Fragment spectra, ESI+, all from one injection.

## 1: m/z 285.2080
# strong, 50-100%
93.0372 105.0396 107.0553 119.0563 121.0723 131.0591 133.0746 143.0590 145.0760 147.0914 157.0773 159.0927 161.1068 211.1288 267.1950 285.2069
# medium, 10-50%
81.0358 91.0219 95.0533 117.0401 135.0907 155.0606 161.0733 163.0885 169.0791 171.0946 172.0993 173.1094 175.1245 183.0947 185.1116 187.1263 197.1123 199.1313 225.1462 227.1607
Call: Low-mass fragments fit 161.1068 C10H13N2+, 147.0914 C9H11N2+, 145.0760 C9H9N2+. Observed at 5.1 min.

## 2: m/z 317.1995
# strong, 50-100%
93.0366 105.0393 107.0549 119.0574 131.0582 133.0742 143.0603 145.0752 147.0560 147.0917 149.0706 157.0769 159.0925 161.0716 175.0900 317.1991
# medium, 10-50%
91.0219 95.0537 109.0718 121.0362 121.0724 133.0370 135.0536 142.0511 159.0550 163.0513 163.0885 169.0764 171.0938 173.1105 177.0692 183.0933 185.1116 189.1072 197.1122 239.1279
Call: Low-mass fragments fit 169.0764 C11H9N2+, 147.0917 C9H11N2+, 143.0603 C9H7N2+. Observed at 5.1 min.

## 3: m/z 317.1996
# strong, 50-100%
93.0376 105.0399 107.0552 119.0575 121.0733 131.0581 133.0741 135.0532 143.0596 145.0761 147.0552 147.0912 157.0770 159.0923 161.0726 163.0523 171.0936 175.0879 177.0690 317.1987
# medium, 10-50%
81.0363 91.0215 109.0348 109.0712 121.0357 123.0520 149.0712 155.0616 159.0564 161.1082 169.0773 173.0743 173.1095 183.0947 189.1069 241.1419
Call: Low-mass fragments fit 147.0912 C9H11N2+, 145.0761 C9H9N2+. Observed at 5.1 min.

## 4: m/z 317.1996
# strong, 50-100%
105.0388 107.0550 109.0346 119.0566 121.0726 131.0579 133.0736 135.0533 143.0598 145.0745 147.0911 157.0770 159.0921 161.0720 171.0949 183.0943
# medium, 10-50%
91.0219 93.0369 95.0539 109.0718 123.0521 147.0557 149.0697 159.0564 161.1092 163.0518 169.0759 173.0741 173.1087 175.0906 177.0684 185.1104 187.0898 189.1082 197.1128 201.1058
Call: Low-mass fragments fit 159.0921 C10H11N2+, 147.0911 C9H11N2+. Observed at 5.2 min.

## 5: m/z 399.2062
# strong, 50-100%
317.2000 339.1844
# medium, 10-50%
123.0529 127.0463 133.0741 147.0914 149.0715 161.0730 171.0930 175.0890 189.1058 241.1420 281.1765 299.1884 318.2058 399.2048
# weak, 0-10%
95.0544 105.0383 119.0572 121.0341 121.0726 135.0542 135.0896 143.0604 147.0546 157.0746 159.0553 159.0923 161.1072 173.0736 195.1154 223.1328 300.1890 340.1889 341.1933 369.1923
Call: Mass differences fit C2H4O2 to 339.1844. Low-mass fragments fit 161.1072 C10H13N2+, 147.0914 C9H11N2+, 143.0604 C9H7N2+. Observed at 5.3 min.

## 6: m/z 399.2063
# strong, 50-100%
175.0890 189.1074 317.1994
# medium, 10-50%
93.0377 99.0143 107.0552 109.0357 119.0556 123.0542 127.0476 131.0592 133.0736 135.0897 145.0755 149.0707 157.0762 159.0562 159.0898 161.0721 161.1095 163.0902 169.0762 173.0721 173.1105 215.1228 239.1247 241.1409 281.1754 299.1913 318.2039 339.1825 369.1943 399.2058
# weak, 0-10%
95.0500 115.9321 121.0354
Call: Mass differences fit CH2O to 369.1943. Low-mass fragments fit 157.0762 C10H9N2+, 145.0755 C9H9N2+. Observed at 5.4 min.

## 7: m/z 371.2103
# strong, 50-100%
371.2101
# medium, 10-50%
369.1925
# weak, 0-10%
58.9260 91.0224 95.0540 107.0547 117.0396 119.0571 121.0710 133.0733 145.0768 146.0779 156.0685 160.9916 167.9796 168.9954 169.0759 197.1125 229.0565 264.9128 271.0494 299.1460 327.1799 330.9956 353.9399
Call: Ranked ion formulas (unconfirmed): C18H32N2O4P+ 0.12. Observed at 5.5 min.

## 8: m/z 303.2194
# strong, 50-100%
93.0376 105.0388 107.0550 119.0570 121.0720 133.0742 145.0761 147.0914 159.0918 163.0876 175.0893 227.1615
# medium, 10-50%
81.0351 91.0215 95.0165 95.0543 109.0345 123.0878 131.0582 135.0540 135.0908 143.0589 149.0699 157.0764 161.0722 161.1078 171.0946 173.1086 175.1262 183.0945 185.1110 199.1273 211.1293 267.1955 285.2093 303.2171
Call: Mass differences fit H2O to 285.2093. Low-mass fragments fit 161.1078 C10H13N2+, 159.0918 C10H11N2+, 157.0764 C10H9N2+, 147.0914 C9H11N2+, 145.0761 C9H9N2+. Observed at 5.5 min.

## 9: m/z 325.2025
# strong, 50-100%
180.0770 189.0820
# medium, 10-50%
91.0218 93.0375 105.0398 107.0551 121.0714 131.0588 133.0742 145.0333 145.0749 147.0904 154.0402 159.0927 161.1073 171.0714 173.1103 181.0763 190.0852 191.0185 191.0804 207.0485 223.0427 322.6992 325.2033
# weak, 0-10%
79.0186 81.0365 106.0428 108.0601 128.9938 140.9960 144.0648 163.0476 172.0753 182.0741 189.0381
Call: Low-mass fragments fit 161.1073 C10H13N2+. Observed at 5.6 min.

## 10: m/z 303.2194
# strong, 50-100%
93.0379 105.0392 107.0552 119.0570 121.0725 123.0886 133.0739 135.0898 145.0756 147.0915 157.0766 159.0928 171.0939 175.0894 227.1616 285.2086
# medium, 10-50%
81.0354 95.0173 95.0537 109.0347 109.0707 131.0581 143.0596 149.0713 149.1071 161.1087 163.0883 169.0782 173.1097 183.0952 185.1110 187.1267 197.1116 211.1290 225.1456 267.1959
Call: Mass differences fit H2O to 285.2086. Low-mass fragments fit 149.1071 C9H13N2+, 147.0915 C9H11N2+, 145.0756 C9H9N2+. Observed at 5.6 min.

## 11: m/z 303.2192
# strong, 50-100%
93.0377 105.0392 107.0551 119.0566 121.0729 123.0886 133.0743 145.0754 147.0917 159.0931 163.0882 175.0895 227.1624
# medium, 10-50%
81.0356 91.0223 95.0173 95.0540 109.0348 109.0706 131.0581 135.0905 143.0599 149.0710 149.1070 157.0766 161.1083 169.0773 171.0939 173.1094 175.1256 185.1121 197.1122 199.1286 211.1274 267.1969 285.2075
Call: Mass differences fit H2O to 285.2075, 2 H2O to 267.1969. Low-mass fragments fit 157.0766 C10H9N2+, 149.1070 C9H13N2+, 147.0917 C9H11N2+, 145.0754 C9H9N2+, 143.0599 C9H7N2+. Observed at 5.6 min.

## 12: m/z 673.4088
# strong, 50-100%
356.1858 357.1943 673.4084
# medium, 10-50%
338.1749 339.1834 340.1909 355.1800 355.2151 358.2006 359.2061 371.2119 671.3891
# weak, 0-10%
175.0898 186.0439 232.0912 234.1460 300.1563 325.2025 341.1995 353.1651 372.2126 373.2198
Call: The ion is C40H58NaO7+. Another ion of the same compound would help confirm this. Observed at 5.7 min.

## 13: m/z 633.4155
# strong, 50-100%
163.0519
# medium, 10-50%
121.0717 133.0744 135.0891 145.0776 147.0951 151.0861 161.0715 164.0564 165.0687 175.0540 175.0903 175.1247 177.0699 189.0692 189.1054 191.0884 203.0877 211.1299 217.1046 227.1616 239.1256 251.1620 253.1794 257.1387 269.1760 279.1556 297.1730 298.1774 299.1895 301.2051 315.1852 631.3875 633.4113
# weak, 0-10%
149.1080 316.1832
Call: The ion is C40H57O6+. Another ion of the same compound would help confirm this. Some main peaks are unassigned, so the spectrum may be mixed. Observed at 5.7 min.

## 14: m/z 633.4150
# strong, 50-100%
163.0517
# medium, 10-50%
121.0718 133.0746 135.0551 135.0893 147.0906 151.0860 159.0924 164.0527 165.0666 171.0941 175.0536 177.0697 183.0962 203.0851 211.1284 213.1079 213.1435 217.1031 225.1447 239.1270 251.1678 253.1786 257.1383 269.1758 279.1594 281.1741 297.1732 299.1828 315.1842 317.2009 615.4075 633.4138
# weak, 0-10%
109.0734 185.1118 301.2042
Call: Tentative composition C40H57O6+. Another ion of the same compound would help confirm this. Some main peaks are unassigned, so the spectrum may be mixed. Observed at 5.7 min.

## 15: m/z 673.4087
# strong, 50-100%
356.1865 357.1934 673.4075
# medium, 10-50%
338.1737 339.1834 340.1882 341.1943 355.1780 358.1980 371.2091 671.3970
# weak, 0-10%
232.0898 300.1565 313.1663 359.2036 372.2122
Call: Tentative composition C40H58NaO7+. Another ion of the same compound would help confirm this. Observed at 5.7 min.

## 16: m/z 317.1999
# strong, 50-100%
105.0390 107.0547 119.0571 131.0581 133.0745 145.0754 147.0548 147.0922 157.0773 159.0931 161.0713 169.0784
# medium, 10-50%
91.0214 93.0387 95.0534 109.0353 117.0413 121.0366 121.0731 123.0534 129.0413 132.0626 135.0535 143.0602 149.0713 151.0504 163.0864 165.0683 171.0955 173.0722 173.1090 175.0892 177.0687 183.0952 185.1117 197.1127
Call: Low-mass fragments fit 147.0922 C9H11N2+, 143.0602 C9H7N2+. Observed at 5.7 min.

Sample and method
Acquired on: maXis
Study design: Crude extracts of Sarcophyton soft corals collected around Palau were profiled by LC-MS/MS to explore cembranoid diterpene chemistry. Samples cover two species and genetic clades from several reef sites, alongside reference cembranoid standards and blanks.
Sample: run type: standard; extract: dichloromethane-methanol (1:1); material: cembrane diterpene reference compounds; method: C18 reverse phase, ESI positive, maXis
Title: Sarcophyton coral samples from Palau
